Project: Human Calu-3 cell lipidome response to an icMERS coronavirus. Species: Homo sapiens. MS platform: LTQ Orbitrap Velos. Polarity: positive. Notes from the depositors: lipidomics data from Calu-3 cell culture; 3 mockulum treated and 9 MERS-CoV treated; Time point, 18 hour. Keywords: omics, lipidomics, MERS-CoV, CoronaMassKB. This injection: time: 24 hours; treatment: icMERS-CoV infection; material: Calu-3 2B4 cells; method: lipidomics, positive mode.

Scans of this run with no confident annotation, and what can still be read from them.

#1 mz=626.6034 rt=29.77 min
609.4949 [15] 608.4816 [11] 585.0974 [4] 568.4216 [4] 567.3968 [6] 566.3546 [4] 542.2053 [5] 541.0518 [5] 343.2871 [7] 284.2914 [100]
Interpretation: Best ion formula, uncertain: C39H80NO4+. Some main peaks are unassigned, so the spectrum may be mixed.

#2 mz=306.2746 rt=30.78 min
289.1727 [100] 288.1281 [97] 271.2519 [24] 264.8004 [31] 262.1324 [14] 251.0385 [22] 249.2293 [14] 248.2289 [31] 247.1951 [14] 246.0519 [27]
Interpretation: Best ion formula, uncertain: C18H37NNaO+. This ion alone may not settle the call. Some main peaks are unassigned, so the spectrum may be mixed.

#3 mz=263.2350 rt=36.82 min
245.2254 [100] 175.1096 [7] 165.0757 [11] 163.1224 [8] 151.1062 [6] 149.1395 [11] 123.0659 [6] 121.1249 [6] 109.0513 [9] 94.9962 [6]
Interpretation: Best ion formula, uncertain: C18H31O+.
Annotated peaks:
245.2254 C18H29+ (H2O lost)

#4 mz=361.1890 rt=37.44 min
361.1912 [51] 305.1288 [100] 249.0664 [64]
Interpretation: Best ion formula, uncertain: C21H30O3P+.
Annotated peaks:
249.0664 C13H14O3P+ (C8H16 lost)
305.1288 C17H22O3P+ (C4H8 lost)
361.1912 C21H30O3P+ precursor
Possible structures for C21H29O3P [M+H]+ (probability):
CC(C)(C)c1ccc(OP(C)(=O)Oc2ccc(C(C)(C)C)cc2)cc1, p=0.19
CC(C)(C)c1ccccc1OP(C)(=O)Oc1ccccc1C(C)(C)C (in silico), p=0.03
not listed, p=0.78

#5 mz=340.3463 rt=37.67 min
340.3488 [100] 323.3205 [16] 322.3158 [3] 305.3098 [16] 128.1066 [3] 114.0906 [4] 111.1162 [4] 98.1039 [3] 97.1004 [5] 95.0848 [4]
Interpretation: Mass differences fit NH3 to 323.3205, H2O + NH3 to 305.3098. By mass alone: 128.1066 C7H14NO+, 111.1162 C8H15+, 97.1004 C7H13+, 95.0848 C7H11+.

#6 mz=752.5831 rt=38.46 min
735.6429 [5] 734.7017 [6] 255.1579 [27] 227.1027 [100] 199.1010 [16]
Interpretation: Ion formula C40H82NO11+; adduct and structure open. A better scan would help confirm this. Some main peaks are unassigned, so the spectrum may be mixed.

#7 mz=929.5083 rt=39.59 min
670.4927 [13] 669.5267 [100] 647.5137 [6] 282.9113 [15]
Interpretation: Best ion formula, uncertain: C49H79NaO13P+.

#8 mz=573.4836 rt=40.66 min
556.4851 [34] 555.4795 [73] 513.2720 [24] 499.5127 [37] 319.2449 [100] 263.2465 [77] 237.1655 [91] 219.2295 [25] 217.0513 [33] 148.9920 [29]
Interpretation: Best ion formula, uncertain: C37H65O4+.

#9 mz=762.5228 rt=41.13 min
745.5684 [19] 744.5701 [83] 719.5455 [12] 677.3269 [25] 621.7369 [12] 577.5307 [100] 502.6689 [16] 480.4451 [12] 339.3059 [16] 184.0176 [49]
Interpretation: Best ion formula, uncertain: C40H77NO10P+.

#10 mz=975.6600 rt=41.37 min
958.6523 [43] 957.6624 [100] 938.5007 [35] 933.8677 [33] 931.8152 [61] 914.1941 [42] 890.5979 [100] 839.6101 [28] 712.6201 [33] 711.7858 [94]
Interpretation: Best ion formula, uncertain: C58H91N2O10+. This ion alone may not settle the call. Some main peaks are unassigned, so the spectrum may be mixed.

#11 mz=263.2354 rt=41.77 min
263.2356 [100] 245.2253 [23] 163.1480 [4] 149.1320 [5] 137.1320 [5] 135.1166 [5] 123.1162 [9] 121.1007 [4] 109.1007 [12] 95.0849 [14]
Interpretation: Ion formula C18H31O+; adduct and structure open.
Annotated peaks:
95.0849 C7H11+ (C11H20O lost)
109.1007 C8H13+ (C10H18O lost)
121.1007 C9H13+ (C9H18O lost)
123.1162 C9H15+ (C9H16O lost)
135.1166 C10H15+ (C8H16O lost)
137.1320 C10H17+ (C8H14O lost)
149.1320 C11H17+ (C7H14O lost)
163.1480 C12H19+ (C6H12O lost)
245.2253 C18H29+ (H2O lost)
263.2356 C18H31O+ precursor

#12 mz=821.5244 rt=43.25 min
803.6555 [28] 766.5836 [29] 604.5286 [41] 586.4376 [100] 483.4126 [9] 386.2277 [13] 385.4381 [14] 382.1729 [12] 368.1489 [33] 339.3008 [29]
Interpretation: Best ion formula, uncertain: C46H78O10P+. A better scan would help confirm this.

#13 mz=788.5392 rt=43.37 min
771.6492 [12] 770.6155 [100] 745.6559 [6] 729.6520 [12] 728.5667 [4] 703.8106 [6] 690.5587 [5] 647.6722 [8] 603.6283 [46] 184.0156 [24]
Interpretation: Best ion formula, uncertain: C42H79NO10P+. Some main peaks are unassigned, so the spectrum may be mixed.

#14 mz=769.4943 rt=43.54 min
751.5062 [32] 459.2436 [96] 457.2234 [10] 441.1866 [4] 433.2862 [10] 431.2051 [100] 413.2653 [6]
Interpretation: Best ion formula, uncertain: C40H75NaO10P+. This ion alone may not settle the call. Some main peaks are unassigned, so the spectrum may be mixed.

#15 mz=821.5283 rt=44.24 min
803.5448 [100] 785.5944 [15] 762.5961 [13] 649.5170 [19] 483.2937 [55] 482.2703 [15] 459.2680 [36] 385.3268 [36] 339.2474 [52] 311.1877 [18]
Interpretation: Best ion formula, uncertain: C46H78O10P+. A better scan would help confirm this.
